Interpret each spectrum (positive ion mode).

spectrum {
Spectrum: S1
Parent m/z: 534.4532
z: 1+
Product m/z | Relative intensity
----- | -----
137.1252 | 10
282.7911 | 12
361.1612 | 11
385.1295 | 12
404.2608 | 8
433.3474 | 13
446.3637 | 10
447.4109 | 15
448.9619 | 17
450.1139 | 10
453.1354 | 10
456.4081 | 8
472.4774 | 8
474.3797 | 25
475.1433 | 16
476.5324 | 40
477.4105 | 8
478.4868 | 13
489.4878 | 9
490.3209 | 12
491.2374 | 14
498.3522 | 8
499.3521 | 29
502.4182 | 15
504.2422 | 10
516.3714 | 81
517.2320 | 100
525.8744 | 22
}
Best ion formula, uncertain: C33H60NO4+. tR 14.5 min.

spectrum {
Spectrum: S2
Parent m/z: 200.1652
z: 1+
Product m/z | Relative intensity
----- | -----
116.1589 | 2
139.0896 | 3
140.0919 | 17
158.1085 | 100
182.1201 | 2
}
Best ion formula, uncertain: C11H22NO2+. Some main peaks are unassigned, so the spectrum may be mixed. tR 33.4 min.

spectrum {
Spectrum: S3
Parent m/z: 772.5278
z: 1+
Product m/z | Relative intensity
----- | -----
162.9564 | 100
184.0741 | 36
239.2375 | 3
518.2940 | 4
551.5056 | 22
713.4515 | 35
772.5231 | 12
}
A weak lead: PE O-38:6, C43H76NO7P, [M+Na]+. Another ion of the same compound would help confirm this. Estimated probability 0.67. tR 20.0 min.
Assigned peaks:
  551.5056 C35H67O4+
  772.5231 precursor

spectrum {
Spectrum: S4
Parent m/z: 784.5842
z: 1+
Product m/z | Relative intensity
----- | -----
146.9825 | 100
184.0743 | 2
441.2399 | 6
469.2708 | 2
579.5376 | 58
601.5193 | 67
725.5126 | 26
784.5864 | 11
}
Best ion formula, uncertain: C42H84NNaO8P+. Estimated probability 0.63. tR 21.7 min.
Assigned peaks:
  146.9825 C2H5NaO4P+
  441.2399 C21H39NaO6P+
  579.5376 C37H71O4+
  601.5193 C37H70NaO4+ (C5H14NO4P lost)
  725.5126 C39H75NaO8P+ (C3H9N lost)
  784.5864 precursor

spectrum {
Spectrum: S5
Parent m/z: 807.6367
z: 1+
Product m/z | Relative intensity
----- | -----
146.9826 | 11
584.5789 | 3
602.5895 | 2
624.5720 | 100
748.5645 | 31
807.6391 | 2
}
A weak lead: SM 40:2;O2, C45H89N2O6P, [M+Na]+. Estimated probability 0.51. tR 22.1 min.
Assigned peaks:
  146.9826 C2H5NaO4P+
  624.5720 C40H75NNaO2+ (C5H14NO4P lost)
  748.5645 C42H80NNaO6P+ (C3H9N lost)
  807.6391 precursor

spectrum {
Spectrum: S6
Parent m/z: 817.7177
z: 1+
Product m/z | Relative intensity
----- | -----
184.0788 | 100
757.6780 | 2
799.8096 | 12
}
Ion formula C47H98N2O6P+; adduct and structure open. Some main peaks are unassigned, so the spectrum may be mixed. tR 24.4 min.

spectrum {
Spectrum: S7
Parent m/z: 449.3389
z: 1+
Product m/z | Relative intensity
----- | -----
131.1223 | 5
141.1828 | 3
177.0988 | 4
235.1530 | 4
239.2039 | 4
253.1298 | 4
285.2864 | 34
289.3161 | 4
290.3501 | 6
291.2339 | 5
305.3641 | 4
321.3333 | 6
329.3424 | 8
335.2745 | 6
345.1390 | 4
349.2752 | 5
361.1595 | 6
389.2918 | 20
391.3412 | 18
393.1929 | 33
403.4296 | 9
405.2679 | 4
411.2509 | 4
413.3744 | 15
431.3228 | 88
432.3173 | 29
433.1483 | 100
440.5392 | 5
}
Best ion formula, uncertain: C26H45N2O4+. tR 9.4 min.

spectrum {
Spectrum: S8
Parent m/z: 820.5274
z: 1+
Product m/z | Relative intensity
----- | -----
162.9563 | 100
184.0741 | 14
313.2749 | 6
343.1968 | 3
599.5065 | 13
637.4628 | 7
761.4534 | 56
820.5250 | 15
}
Best ion formula, uncertain: C44H80KNO8P+. Another ion of the same compound would help confirm this. Estimated probability 0.54. tR 18.5 min.
Assigned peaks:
  162.9563 C2H5KO4P+
  313.2749 C19H37O3+
  599.5065 C39H67O4+
  761.4534 C41H71KO8P+ (C3H9N lost)
  820.5250 precursor

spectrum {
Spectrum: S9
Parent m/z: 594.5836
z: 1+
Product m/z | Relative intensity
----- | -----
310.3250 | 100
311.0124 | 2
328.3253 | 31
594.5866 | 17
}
Ion formula C38H76NO3+; adduct and structure open. This scan alone may not settle the call. Estimated probability 0.94. tR 24.4 min.

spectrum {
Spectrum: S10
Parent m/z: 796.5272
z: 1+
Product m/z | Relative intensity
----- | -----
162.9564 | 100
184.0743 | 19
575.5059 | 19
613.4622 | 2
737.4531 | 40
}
Best ion formula, uncertain: C42H80KNO8P+. Estimated probability 0.50. tR 18.8 min.
Assigned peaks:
  162.9564 C2H5KO4P+
  575.5059 C37H67O4+
  737.4531 C39H71KO8P+ (C3H9N lost)

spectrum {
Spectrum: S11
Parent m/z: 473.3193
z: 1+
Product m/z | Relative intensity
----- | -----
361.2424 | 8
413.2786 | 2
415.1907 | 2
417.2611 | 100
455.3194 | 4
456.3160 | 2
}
Best ion formula, uncertain: C29H46O3P+. This scan alone may not settle the call. Some main peaks are unassigned, so the spectrum may be mixed. tR 12.5 min.

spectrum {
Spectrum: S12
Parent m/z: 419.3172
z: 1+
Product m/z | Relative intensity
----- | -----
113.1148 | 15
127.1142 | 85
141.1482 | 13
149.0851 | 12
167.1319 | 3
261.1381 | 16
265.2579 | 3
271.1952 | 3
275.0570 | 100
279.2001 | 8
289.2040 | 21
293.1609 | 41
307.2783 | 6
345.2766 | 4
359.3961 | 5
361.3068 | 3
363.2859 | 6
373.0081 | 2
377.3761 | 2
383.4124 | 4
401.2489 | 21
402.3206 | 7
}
Ion formula C26H43O4+; adduct and structure open. This scan alone may not settle the call. Some main peaks are unassigned, so the spectrum may be mixed. tR 11.5 min.

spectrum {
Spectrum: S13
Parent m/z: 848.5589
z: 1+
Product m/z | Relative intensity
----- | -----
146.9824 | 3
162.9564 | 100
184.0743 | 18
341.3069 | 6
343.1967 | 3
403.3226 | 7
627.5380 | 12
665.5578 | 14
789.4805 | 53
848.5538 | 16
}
Best ion formula, uncertain: C46H84KNO8P+. Another ion of the same compound would help confirm this. Estimated probability 0.56. tR 20.5 min.
Assigned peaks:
  162.9564 C2H5KO4P+
  341.3069 C21H41O3+
  403.3226 C26H43O3+
  627.5380 C41H71O4+
  848.5538 precursor

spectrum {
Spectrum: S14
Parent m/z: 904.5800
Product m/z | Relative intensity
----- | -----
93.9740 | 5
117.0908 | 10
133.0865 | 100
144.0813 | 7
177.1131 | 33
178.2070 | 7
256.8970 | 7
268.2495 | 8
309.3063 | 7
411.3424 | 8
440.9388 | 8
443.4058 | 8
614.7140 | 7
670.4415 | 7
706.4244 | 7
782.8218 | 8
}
By mass alone: 144.0813 C10H10N+, 133.0865 C6H13O3+. tR 11.0 min.

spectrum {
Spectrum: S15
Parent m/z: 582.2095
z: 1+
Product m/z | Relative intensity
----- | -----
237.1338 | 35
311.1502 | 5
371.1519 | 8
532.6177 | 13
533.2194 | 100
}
Ranked ion formulas (unconfirmed): C32H33NNaO8+ (score 0.11, explains 82%). tR 14.2 min.

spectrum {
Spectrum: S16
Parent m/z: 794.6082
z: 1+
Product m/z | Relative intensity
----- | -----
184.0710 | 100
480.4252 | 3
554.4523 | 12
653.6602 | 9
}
Best ion formula, uncertain: C46H85NO7P+. tR 20.8 min.

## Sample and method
Instrument: LTQ Velos ETD
Method: LC-MS/MS lipidomics, positive mode
Run type: pooled QC
Data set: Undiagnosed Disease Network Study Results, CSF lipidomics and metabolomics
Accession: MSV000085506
